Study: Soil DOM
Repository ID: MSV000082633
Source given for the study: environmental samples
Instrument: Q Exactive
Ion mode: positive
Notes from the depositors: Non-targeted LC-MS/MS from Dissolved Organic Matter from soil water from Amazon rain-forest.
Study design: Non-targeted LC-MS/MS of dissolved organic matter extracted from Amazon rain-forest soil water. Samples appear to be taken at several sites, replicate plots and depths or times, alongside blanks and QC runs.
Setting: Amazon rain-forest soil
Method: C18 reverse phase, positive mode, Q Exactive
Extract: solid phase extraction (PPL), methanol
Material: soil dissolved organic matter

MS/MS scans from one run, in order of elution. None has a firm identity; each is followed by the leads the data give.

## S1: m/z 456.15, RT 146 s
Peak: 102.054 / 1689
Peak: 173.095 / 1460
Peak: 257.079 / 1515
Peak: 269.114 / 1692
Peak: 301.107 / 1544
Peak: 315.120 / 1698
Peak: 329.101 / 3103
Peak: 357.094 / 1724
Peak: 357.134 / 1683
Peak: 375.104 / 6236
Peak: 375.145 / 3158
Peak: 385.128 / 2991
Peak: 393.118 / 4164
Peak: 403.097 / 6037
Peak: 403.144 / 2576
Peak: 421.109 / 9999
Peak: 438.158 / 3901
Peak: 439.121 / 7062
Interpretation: By mass alone: 102.054 C4H8NO2+. Formula: undetermined. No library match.

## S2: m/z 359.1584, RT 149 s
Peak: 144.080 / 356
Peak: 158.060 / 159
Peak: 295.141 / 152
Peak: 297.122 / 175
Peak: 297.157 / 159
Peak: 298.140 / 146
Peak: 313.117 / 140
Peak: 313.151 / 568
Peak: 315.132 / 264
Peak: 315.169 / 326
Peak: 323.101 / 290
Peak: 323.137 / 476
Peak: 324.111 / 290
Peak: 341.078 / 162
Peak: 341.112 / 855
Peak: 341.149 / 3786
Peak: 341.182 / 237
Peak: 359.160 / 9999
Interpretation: By mass alone: 144.080 C10H10N+. Formula: undetermined. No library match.

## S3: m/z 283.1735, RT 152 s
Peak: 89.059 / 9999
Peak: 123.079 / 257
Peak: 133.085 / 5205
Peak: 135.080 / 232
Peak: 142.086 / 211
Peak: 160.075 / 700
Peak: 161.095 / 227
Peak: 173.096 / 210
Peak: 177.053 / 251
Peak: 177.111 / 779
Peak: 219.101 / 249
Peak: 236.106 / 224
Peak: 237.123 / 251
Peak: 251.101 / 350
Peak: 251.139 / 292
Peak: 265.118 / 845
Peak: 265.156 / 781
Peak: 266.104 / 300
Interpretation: By mass alone: 133.085 C6H13O3+, 89.059 C4H9O2+. Often a marker: 133.085 (polyethylene glycol unit), 89.059 (polyethylene glycol unit); isomers are possible. Formula: undetermined. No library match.

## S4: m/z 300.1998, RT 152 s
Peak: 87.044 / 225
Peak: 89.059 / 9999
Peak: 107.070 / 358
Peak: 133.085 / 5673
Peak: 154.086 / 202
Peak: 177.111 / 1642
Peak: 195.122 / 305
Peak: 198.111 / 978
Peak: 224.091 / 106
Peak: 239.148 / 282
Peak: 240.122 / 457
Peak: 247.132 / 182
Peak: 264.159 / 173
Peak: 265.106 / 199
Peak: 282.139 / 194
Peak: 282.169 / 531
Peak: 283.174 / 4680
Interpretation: By mass alone: 89.059 C4H9O2+. Often a marker: 89.059 (polyethylene glycol unit); isomers are possible. Formula: undetermined. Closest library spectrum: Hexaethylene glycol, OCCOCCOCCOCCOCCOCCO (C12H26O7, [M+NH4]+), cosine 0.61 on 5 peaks; too weak to name it.

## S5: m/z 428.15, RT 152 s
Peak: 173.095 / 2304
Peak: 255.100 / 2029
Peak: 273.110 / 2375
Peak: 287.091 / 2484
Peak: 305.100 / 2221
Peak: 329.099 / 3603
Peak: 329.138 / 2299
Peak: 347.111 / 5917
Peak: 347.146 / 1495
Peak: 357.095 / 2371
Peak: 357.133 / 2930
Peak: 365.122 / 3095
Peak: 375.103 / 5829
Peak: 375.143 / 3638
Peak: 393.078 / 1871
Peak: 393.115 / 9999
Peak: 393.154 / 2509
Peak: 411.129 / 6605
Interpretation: Formula: undetermined. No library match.

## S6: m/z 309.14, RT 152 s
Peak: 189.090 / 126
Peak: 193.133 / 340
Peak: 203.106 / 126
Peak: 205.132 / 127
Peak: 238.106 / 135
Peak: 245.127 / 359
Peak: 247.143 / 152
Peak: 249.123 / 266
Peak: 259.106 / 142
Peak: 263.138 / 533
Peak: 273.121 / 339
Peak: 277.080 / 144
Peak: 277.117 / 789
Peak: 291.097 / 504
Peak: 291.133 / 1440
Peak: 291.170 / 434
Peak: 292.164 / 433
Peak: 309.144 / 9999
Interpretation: Formula: undetermined. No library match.

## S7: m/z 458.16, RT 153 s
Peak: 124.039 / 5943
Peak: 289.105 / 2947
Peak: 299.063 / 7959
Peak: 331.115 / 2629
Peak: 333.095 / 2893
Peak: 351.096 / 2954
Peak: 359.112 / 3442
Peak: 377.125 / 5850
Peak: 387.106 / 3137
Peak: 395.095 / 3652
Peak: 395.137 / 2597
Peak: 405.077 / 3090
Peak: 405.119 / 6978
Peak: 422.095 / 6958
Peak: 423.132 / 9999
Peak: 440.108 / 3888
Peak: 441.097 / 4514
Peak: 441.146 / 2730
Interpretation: By mass alone: 124.039 C6H6NO2+. Formula: undetermined. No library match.

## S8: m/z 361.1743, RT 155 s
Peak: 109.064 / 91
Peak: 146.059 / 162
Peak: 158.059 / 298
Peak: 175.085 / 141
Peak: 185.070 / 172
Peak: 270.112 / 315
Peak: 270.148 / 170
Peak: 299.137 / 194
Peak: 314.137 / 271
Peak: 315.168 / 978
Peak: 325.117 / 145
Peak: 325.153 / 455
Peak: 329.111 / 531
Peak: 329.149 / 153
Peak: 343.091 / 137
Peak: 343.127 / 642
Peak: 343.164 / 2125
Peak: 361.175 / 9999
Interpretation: By mass alone: 158.059 C10H8NO+. Formula: undetermined. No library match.

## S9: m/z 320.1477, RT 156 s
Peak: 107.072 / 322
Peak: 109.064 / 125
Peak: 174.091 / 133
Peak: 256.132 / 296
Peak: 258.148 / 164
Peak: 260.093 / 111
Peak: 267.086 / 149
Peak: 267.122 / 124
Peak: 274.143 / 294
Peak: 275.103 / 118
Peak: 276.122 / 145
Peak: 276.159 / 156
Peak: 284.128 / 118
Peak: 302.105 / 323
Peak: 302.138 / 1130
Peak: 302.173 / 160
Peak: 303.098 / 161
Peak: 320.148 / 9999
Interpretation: By mass alone: 109.064 C7H9O+. Formula: undetermined. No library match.

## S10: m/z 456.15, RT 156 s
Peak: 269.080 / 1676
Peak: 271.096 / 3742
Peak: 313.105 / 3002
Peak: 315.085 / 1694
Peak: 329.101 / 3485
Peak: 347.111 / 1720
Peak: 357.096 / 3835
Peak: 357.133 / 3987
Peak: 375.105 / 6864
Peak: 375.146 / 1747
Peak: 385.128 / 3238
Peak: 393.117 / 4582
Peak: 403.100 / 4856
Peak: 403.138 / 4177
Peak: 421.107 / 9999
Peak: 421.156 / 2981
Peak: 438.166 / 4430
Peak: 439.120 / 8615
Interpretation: Formula: undetermined. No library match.

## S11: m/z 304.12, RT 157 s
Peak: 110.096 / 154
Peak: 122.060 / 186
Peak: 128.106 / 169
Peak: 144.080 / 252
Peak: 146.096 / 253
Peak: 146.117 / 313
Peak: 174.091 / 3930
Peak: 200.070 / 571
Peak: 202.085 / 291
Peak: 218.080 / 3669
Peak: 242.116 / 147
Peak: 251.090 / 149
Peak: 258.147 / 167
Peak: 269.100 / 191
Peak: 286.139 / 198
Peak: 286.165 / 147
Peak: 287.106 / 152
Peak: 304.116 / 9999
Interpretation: By mass alone: 146.117 C7H16NO2+, 146.096 C10H12N+, 144.080 C10H10N+. Formula: undetermined. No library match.

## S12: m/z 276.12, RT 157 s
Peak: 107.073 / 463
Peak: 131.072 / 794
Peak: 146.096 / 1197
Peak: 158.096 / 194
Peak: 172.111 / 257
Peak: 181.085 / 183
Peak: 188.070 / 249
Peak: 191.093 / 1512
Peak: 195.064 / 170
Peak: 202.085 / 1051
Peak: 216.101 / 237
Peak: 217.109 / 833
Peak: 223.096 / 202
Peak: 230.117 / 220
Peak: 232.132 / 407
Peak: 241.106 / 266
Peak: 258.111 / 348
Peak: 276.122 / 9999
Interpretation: By mass alone: 146.096 C10H12N+. Formula: undetermined. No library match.

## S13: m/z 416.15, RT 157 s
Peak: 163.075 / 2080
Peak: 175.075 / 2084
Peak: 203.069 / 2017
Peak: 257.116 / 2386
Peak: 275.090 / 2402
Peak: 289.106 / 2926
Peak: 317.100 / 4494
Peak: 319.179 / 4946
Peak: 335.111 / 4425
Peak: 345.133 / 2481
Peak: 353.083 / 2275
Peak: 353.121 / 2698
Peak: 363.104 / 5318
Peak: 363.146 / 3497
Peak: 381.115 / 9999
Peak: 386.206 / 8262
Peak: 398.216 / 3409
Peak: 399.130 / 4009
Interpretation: Formula: undetermined. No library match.

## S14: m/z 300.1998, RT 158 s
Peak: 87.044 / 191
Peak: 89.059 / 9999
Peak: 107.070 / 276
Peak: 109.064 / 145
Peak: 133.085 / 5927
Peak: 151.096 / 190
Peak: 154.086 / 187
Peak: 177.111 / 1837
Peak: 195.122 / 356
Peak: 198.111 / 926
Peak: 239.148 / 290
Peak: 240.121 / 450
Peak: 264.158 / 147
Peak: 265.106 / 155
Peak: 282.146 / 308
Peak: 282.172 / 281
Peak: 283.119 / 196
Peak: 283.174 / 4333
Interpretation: By mass alone: 89.059 C4H9O2+. Often a marker: 89.059 (polyethylene glycol unit); isomers are possible. Formula: undetermined. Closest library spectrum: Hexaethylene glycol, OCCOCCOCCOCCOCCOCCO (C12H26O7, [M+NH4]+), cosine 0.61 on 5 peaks; too weak to name it.

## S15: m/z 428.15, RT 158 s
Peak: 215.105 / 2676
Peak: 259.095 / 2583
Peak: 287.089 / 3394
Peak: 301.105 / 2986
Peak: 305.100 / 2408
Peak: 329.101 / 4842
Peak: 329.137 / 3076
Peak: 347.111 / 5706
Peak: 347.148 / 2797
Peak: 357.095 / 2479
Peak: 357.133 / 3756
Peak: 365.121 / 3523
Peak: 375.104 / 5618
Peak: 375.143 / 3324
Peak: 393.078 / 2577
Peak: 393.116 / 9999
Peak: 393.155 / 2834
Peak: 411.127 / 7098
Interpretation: Formula: undetermined. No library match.

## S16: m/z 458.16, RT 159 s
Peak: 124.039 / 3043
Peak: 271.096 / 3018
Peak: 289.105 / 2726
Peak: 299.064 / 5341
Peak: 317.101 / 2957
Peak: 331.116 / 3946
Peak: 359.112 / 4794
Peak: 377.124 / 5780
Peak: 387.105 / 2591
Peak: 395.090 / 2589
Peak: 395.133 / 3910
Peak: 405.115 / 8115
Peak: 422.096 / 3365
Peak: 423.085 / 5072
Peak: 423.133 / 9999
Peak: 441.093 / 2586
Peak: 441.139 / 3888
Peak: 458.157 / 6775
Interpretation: By mass alone: 124.039 C6H6NO2+. Formula: undetermined. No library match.

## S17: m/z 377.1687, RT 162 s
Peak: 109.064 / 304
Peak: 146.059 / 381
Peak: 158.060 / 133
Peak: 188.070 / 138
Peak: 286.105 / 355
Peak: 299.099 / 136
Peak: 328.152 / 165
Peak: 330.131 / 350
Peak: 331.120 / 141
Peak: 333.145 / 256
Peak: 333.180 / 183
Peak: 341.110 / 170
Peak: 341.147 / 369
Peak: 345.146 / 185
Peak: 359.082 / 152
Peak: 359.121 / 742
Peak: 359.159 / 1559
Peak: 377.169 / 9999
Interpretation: By mass alone: 109.064 C7H9O+. Formula: undetermined. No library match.

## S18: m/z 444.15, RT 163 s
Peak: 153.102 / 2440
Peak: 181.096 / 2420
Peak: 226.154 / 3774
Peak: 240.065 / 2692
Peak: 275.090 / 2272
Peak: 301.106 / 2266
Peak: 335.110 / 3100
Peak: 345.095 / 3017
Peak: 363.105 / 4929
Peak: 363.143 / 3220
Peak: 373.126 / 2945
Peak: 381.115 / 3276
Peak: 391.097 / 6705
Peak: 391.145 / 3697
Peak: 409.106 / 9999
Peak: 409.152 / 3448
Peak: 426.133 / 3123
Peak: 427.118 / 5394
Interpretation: By mass alone: 153.102 C8H13N2O+. Formula: undetermined. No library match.

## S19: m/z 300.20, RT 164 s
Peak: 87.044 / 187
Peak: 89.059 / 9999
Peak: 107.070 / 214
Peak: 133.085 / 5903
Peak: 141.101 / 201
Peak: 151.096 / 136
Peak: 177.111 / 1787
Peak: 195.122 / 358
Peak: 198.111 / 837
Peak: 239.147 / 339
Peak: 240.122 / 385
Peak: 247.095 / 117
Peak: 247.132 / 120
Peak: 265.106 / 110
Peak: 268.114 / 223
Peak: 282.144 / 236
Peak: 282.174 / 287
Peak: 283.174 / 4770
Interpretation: By mass alone: 89.059 C4H9O2+. Often a marker: 89.059 (polyethylene glycol unit); isomers are possible. Formula: undetermined. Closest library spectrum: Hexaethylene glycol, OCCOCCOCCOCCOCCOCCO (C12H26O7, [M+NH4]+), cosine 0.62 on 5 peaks; too weak to name it.

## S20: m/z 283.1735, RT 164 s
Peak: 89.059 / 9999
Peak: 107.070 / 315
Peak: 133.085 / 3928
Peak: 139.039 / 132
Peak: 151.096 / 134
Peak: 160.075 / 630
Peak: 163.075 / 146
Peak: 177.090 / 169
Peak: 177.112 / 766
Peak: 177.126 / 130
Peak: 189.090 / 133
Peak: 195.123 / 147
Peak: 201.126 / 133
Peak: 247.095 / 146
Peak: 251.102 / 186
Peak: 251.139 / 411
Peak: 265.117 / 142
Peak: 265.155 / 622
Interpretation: By mass alone: 133.085 C6H13O3+, 89.059 C4H9O2+. Often a marker: 133.085 (polyethylene glycol unit), 89.059 (polyethylene glycol unit); isomers are possible. Formula: undetermined. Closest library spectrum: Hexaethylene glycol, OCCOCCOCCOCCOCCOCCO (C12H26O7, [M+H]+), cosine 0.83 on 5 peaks; too weak to name it.

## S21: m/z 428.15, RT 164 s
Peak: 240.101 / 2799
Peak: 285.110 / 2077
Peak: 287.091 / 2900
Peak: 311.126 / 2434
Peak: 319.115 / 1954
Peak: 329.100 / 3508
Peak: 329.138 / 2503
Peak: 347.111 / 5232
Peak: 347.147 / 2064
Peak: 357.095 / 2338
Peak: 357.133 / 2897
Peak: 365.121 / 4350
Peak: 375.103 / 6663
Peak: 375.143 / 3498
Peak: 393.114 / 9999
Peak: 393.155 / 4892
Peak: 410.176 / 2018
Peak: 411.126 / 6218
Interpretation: Formula: undetermined. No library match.

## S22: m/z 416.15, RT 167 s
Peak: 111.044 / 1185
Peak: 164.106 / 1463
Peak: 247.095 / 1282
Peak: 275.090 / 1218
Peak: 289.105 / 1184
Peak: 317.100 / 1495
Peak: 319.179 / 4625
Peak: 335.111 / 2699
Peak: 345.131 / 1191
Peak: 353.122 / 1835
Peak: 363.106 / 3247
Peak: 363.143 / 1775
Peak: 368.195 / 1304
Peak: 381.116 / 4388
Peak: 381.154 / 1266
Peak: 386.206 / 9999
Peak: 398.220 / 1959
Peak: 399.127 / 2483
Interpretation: By mass alone: 164.106 C10H14NO+, 111.044 C6H7O2+. Formula: undetermined. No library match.

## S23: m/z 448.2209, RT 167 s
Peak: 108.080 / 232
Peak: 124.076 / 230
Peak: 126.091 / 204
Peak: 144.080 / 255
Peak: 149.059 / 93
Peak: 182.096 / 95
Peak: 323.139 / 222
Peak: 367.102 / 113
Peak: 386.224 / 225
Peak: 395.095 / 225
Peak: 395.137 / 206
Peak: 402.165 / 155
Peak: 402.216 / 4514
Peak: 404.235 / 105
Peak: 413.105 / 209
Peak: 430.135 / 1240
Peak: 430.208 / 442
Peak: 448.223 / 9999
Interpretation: By mass alone: 144.080 C10H10N+, 124.076 C7H10NO+, 108.080 C7H10N+. Formula: undetermined. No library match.

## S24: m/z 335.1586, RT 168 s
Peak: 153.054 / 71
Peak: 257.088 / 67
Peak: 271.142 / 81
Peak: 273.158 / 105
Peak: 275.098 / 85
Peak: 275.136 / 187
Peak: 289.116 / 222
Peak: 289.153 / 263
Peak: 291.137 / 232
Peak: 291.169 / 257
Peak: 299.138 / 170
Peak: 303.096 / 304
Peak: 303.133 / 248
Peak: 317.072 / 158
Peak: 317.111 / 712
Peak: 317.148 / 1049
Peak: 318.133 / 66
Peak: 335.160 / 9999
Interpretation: By mass alone: 153.054 C8H9O3+. Formula: undetermined. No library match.

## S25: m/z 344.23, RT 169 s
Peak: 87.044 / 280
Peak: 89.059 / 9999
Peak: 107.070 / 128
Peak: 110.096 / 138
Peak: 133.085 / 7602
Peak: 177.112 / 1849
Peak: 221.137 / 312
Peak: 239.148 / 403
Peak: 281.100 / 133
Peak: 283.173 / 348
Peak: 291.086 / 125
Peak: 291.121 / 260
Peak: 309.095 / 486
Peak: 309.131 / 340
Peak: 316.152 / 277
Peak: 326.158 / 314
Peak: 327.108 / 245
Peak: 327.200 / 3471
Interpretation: By mass alone: 133.085 C6H13O3+, 89.059 C4H9O2+. Often a marker: 133.085 (polyethylene glycol unit), 89.059 (polyethylene glycol unit); isomers are possible. Formula: undetermined. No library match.
